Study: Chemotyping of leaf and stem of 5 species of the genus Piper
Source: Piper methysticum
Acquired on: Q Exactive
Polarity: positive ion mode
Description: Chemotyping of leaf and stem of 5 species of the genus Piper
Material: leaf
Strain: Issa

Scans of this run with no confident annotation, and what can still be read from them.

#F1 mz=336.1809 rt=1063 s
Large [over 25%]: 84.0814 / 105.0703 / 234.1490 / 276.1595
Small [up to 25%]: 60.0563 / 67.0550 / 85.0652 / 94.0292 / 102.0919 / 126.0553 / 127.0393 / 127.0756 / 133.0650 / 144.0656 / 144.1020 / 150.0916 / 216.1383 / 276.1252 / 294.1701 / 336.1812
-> C18H26NO5+; most likely C18H25NO5 as [M+H]+. No structure assigned.
Peak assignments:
  m/z 336.1812 C18H26NO5+ (precursor)
  m/z 294.1701 C16H24NO4+ (loss of C2H2O)
  m/z 276.1595 C16H22NO3+ (loss of C2H4O2)
  m/z 234.1490 C14H20NO2+
  m/z 216.1383 C14H18NO+
  m/z 150.0916 C9H12NO+
  m/z 144.1020 C7H14NO2+
  m/z 144.0656 C6H10NO3+
  m/z 133.0650 C9H9O+
  m/z 127.0393 C6H7O3+
  m/z 126.0553 C6H8NO2+
  m/z 105.0703 C8H9+
  m/z 102.0919 C5H12NO+
  m/z 84.0814 C5H10N+
  m/z 67.0550 C5H7+

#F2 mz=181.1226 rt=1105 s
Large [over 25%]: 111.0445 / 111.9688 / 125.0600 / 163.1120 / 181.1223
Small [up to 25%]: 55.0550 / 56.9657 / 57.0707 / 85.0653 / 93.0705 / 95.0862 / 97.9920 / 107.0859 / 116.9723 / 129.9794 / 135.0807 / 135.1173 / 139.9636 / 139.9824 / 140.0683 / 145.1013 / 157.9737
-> C11H17O2+; most likely C11H16O2 as [M+H]+. No structure assigned.
Peak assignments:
  m/z 181.1223 C11H17O2+ (precursor)
  m/z 163.1120 C11H15O+ (loss of H2O)
  m/z 145.1013 C11H13+ (loss of 2 H2O)
  m/z 135.1173 C10H15+ (loss of CH2O2)
  m/z 135.0807 C9H11O+ (loss of C2H6O)
  m/z 125.0600 C7H9O2+ (loss of C4H8)
  m/z 111.0445 C6H7O2+ (loss of C5H10)
  m/z 107.0859 C8H11+ (loss of C3H6O2)
  m/z 95.0862 C7H11+ (loss of C4H6O2)
  m/z 93.0705 C7H9+ (loss of C4H8O2)
  m/z 85.0653 C5H9O+ (loss of C6H8O)
  m/z 57.0707 C4H9+
  m/z 55.0550 C4H7+

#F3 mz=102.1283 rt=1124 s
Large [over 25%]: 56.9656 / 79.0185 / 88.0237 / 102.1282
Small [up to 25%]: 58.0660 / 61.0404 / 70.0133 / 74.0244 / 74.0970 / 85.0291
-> Ion formula probably C6H16N+. This spectrum alone may not be enough to confirm it. Some main peaks are unassigned, so the spectrum may be mixed.

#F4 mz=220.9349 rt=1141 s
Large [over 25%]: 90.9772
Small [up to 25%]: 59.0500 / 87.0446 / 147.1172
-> No annotation.

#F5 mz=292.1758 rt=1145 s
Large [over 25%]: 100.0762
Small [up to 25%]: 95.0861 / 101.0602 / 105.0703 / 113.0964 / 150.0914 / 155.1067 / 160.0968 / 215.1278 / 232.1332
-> Ion formula probably C13H26NO6+. This scan alone may not settle the call.
Peak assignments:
  m/z 215.1278 C11H19O4+ (loss of C2H7NO2)
  m/z 155.1067 C9H15O2+
  m/z 150.0914 C9H12NO+
  m/z 113.0964 C7H13O+
  m/z 105.0703 C8H9+
  m/z 95.0861 C7H11+

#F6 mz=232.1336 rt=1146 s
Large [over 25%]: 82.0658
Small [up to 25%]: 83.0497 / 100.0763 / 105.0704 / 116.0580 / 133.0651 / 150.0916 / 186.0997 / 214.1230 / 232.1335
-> C14H18NO2+; most likely C14H17NO2 as [M+H]+. No structure assigned.
Peak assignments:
  m/z 232.1335 C14H18NO2+ (precursor)
  m/z 214.1230 C14H16NO+ (loss of H2O)
  m/z 150.0916 C9H12NO+ (loss of C5H6O)
  m/z 133.0651 C9H9O+ (loss of C5H9NO)
  m/z 105.0704 C8H9+
  m/z 100.0763 C5H10NO+
  m/z 83.0497 C5H7O+
  m/z 82.0658 C5H8N+

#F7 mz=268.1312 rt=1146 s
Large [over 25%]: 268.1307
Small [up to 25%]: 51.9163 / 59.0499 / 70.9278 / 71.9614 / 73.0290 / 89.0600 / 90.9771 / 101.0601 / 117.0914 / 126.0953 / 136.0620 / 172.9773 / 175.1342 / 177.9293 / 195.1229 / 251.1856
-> Small ions: 136.0620 C5H6N5+, 117.0914 C6H13O2+, 101.0601 C5H9O2+, 89.0600 C4H9O2+.

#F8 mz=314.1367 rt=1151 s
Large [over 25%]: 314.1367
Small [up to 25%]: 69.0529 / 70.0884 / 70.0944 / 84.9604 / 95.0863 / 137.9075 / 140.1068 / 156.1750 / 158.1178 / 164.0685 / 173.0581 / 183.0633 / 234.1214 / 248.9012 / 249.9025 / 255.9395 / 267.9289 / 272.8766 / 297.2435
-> Ion formula probably C16H21NNaO4+. This ion alone may not settle the call.
Peak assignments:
  m/z 314.1367 C16H21NNaO4+ (precursor)
  m/z 183.0633 C7H12NaO4+
  m/z 173.0581 C9H10NaO2+
  m/z 164.0685 C7H11NNaO2+
  m/z 158.1178 C8H16NO2+
  m/z 140.1068 C8H14NO+
  m/z 95.0863 C7H11+

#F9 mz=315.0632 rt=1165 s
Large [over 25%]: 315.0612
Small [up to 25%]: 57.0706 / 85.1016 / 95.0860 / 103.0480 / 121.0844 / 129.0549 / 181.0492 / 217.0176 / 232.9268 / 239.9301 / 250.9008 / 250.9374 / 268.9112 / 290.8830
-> Small ions: 129.0549 C6H9O3+, 95.0860 C7H11+, 85.1016 C6H13+.

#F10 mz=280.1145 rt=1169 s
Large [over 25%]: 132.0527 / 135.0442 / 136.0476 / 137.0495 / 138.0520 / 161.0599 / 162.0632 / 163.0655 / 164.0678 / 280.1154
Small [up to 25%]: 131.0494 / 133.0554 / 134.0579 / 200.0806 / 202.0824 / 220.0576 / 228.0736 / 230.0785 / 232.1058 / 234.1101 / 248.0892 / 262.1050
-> Mass differences fit H2O to 262.1050, CH4O to 248.0892.

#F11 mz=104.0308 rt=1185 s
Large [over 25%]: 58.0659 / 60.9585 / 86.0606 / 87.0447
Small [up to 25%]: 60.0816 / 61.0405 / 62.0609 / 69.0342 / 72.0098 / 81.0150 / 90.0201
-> Unassigned.

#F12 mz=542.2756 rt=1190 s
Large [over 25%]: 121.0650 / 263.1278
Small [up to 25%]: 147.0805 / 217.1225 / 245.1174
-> Ion formula probably C30H40NO8+.
Peak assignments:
  m/z 263.1278 C15H19O4+
  m/z 245.1174 C15H17O3+
  m/z 217.1225 C14H17O2+
  m/z 147.0805 C10H11O+
  m/z 121.0650 C8H9O+

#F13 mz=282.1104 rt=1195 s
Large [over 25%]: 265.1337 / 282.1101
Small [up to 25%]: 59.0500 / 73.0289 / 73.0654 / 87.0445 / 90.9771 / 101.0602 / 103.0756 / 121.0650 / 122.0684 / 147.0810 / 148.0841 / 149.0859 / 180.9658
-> Ion formula probably C15H17NNaO3+. This ion alone may not settle the call.
Peak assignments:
  m/z 282.1101 C15H17NNaO3+ (precursor)
  m/z 147.0810 C10H11O+
  m/z 121.0650 C8H9O+
  m/z 103.0756 C5H11O2+
  m/z 101.0602 C5H9O2+
  m/z 87.0445 C4H7O2+
  m/z 73.0654 C4H9O+
  m/z 73.0289 C3H5O2+
  m/z 59.0500 C3H7O+

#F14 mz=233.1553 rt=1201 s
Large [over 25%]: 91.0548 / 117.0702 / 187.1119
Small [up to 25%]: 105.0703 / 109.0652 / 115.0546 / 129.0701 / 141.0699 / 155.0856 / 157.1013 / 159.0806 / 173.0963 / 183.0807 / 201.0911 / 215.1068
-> Small ions: 129.0701 C10H9+, 117.0702 C9H9+, 91.0548 C7H7+.

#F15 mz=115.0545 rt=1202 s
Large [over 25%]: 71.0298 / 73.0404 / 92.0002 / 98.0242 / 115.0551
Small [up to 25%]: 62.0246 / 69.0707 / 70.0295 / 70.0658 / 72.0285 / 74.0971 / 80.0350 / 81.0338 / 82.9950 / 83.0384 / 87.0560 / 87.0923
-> Ion formula probably C9H7+. May be an in-source fragment. Some main peaks are unassigned, so the spectrum may be mixed.

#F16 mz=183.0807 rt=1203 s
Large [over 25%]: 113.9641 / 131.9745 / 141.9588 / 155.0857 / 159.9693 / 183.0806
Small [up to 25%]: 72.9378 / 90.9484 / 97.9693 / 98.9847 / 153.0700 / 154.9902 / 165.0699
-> Ion formula C13H11O+; adduct and structure open. This ion alone may not settle the call. Some main peaks are unassigned, so the spectrum may be mixed.

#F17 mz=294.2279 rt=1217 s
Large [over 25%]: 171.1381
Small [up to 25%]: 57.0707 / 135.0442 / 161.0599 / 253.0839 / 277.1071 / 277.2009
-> Tentative formulas, best first: C14H32NO5+ (score 0.49, explains 37%).

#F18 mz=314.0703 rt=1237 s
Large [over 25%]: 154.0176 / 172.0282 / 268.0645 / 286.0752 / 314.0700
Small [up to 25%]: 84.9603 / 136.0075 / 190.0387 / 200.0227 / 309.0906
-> Mass differences fit CO to 286.0752, CH2O2 to 268.0645.

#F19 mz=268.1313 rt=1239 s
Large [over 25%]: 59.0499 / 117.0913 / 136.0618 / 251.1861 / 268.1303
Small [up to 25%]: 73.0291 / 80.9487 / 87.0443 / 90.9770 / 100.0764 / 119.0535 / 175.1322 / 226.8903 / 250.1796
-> Small ions: 136.0618 C5H6N5+, 117.0913 C6H13O2+, 87.0443 C4H7O2+.

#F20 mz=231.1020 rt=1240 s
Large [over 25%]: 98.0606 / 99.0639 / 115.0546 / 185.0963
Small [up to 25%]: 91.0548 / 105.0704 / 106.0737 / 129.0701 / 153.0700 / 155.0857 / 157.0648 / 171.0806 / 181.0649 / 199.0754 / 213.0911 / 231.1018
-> C14H15O3+; most likely C14H14O3 as [M+H]+. No structure assigned. Some main peaks are unassigned, so the spectrum may be mixed.

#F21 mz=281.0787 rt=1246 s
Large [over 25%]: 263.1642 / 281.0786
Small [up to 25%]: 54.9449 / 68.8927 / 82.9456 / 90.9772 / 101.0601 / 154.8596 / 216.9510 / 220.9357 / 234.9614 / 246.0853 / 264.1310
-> Ion formula C15H14NaO4+; adduct and structure open. This ion alone may not settle the call.

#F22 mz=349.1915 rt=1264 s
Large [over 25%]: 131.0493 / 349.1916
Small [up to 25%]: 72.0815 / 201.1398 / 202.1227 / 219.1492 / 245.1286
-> [M+H]+ of C22H24N2O2; best candidate, uncertain: O=C(C=Cc1ccccc1)NCCCCNC(=O)C=Cc1ccccc1.
Peak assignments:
  m/z 349.1916 C22H25N2O2+ (precursor)
  m/z 245.1286 C14H17N2O2+
  m/z 219.1492 C13H19N2O+
  m/z 202.1227 C13H16NO+
  m/z 201.1398 C13H17N2+
  m/z 131.0493 C9H7O+
  m/z 72.0815 C4H10N+
Chance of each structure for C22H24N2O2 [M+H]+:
  O=C(C=Cc1ccccc1)NCCCCNC(=O)C=Cc1ccccc1 (0.62)
  2-ethenyl-N-[4-[(2-ethenylbenzoyl)amino]butyl]benzamide, C=Cc1ccccc1C(=O)NCCCCNC(=O)c1ccccc1C=C (0.03)
  none of these (0.35)
